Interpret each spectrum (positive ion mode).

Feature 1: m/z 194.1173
**++++ (above 50% of base peak)** 194.1179 [precursor], 135.0443 [C8H7O2+ (loss of C3H9N)]
**+++ (15-50%)** 84.9604, 58.0660 [C3H8N+ (loss of C8H8O2)]
**++ (4-15%)** 102.9709
-> [M]+ of C11H16NO2; best candidate, uncertain: (4-carboxyphenyl)methyl-trimethylazanium, C[N+](C)(C)Cc1ccc(C(=O)O)cc1.
Possible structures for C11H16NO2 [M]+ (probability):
  (4-carboxyphenyl)methyl-trimethylazanium, C[N+](C)(C)Cc1ccc(C(=O)O)cc1 (0.53)
  (3-carboxyphenyl)methyl-trimethylazanium, C[N+](C)(C)Cc1cccc(C(=O)O)c1 (0.05)
  other (0.42)

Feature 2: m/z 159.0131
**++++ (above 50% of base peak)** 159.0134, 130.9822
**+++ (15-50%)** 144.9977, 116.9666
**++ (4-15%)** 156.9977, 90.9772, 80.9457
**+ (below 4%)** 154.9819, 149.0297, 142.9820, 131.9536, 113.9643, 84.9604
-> Likely inorganic or metal-containing ion.

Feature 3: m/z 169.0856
**++++ (above 50% of base peak)** 123.0808 [C8H11O+ (loss of CH2O2)], 109.0653 [C7H9O+ (loss of C2H4O2)]
**+++ (15-50%)** 169.0861 [precursor], 127.0757 [C7H11O2+ (loss of C2H2O)], 111.0444 [C6H7O2+ (loss of C3H6O)], 84.9604, 81.0706 [C6H9+ (loss of C3H4O3)]
**++ (4-15%)** 163.9776, 159.0140, 154.9416, 151.0755 [C9H11O2+ (loss of H2O)], 141.0912 [C8H13O2+ (loss of CO)], 130.9822, 123.1174, 116.9667, 95.0862 [C7H11+ (loss of C2H2O3)], 79.0550 [C6H7+ (loss of C3H6O3)], 69.0344 [C4H5O+ (loss of C5H8O2)], 56.9657
-> C9H13O3+; most likely C9H12O3 as [M+H]+. No structure assigned.
Possible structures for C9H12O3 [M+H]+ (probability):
  3-methyl-2-(3-oxobutyl)-2H-furan-5-one, CC(=O)CCC1OC(=O)C=C1C (0.18)
  3,5-dimethyl-5-(2-oxopropyl)furan-2-one, CC(=O)CC1(C)C=C(C)C(=O)O1 (0.14)
  CC(=O)CCC1=C(C)COC1=O (in silico) (0.07)
  CC(=O)CC1OC(=O)C(C)=C1C (in silico) (0.03)
  other (0.58)

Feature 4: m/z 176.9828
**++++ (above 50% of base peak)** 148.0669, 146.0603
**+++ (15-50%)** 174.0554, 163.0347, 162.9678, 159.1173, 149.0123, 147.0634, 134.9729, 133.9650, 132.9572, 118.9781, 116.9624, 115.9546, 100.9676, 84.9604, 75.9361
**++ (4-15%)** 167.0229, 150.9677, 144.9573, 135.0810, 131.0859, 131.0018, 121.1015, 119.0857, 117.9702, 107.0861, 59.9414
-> Losses from the precursor: C2H2O to 134.9729, C2H4O2 to 116.9624. No confident formula. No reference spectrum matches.

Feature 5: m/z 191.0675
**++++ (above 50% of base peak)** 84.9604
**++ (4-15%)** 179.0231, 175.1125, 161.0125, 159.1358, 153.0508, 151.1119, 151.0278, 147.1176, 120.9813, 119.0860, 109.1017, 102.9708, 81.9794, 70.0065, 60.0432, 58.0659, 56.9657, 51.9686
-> Ion formula C9H12NaO3+; adduct and structure open. Another ion of the same compound would help confirm this. Some main peaks are unassigned, so the spectrum may be mixed.

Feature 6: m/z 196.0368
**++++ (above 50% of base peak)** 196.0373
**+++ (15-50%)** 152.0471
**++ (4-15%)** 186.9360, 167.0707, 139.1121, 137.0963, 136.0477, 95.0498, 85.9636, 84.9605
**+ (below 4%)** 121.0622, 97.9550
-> [M+Na]+ of C10H7NO2; best candidate, uncertain: 2-quinolinecarboxylic acid, O=C(O)c1ccc2ccccc2n1.

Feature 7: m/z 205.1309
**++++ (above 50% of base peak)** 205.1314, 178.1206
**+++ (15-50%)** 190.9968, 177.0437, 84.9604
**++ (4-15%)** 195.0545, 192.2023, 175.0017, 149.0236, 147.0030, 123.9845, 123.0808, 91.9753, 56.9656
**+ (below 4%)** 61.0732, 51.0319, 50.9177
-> Best ion formula, uncertain: C10H18N2NaO+.

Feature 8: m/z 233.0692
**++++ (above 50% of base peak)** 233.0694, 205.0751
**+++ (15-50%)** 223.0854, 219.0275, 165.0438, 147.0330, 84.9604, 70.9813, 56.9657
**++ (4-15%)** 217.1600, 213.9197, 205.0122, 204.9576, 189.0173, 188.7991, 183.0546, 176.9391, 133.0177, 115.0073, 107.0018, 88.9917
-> Reads as calcium adduct ion (CaC8H17O5+).

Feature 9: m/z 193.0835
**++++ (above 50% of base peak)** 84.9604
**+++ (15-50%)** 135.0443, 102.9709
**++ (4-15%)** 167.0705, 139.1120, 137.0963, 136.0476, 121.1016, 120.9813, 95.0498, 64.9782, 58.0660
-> Fragments with one fitting formula: 121.1016 C9H13+, 95.0498 C6H7O+. No confident formula. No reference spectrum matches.

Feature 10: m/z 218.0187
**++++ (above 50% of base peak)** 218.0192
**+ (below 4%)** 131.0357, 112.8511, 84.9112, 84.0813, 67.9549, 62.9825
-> Likely inorganic or metal-containing ion.

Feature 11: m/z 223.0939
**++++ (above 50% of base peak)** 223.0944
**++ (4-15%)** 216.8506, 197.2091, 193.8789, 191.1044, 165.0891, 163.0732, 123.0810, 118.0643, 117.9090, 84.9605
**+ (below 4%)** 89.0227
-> Best ion formula, uncertain: C10H16NaO4+.

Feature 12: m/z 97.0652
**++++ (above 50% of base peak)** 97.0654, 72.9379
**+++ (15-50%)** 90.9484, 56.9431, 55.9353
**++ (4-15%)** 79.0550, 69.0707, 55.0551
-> Losses from the precursor: H2O to 79.0550, CO to 69.0707. Fragments with one fitting formula: 79.0550 C6H7+. No confident formula. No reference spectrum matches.

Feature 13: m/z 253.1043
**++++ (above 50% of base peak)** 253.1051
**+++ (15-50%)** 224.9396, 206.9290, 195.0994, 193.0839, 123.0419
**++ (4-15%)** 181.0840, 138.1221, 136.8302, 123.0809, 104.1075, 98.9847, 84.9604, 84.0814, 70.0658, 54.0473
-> Losses from the precursor: C2H4O2 to 193.0839. Fragments with one fitting formula: 123.0809 C8H11O+. No confident formula. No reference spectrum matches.

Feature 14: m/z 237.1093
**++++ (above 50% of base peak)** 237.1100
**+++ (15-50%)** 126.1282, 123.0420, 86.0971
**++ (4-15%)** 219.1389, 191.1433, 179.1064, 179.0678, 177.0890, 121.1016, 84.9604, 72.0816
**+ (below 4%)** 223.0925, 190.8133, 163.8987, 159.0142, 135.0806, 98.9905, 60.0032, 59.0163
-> Losses from the precursor: C2H4O2 to 177.0890. Fragments with one fitting formula: 121.1016 C9H13+. No confident formula. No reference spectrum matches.

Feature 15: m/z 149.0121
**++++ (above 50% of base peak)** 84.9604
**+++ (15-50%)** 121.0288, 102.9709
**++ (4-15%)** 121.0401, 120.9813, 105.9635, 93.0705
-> Reads as calcium adduct ion (CaC3H9O4+).

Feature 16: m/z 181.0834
**++++ (above 50% of base peak)** 181.0838 [precursor], 123.0421 [C5H8NaO2+ (loss of C3H6O)]
**++ (4-15%)** 159.0135, 149.0237, 123.0807 [C8H11O+ (loss of H3NaO2)], 84.9604
-> Best ion formula, uncertain: C8H14NaO3+.
Possible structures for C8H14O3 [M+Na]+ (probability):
  1-hydroxypropyl 2-methylbut-2-enoate, CC=C(C)C(=O)OC(O)CC (0.27)
  4-hydroxy-4-methylheptane-2,6-dione, CC(=O)CC(C)(O)CC(C)=O (0.09)
  1-hydroxypropyl 3-methylbut-2-enoate, CCC(O)OC(=O)C=C(C)C (0.07)
  6-hydroxy-6-methylheptane-2,4-dione, CC(=O)CC(=O)CC(C)(C)O (0.06)
  other (0.51)

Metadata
Instrument: Q Exactive
Preparation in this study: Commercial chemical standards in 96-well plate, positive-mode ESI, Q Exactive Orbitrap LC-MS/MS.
Run type: standard
Material: 2-QUINOLINECARBOXYLATE
Method: positive ESI, Q Exactive Orbitrap
Study: MSMS-Chooser - GNPS00005
Tags: MSMS-Chooser, Chemical Standards, GNPS
